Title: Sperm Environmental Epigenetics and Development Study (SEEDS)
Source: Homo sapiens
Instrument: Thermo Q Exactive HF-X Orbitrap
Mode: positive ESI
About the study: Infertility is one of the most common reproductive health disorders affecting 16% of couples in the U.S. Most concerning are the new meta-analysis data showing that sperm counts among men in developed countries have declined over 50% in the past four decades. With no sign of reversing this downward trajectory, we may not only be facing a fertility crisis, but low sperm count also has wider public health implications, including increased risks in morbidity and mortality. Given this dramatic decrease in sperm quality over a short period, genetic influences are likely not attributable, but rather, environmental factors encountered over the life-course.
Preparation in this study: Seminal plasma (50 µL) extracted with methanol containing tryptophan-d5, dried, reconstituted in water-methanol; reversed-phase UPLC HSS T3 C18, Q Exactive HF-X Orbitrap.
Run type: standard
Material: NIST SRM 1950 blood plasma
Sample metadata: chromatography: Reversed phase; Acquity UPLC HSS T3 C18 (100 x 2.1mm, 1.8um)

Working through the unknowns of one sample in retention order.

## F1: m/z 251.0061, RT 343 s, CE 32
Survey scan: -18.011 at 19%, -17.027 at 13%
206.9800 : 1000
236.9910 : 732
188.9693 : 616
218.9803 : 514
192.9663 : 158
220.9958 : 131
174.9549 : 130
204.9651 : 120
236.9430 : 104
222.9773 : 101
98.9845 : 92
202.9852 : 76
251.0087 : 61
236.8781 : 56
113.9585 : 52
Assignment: Reads as inorganic or metal-containing ion.

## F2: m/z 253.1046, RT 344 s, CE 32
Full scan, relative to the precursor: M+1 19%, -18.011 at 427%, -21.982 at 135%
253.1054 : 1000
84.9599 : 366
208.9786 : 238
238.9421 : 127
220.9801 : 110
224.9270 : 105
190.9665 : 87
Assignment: Reads as inorganic or metal-containing ion.

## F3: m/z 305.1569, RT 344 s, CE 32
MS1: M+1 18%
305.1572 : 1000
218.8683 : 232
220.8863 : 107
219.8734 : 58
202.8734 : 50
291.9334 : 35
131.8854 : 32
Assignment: Ion formula C12H26NaO7+; adduct and structure open. Another ion of the same compound would help confirm this.
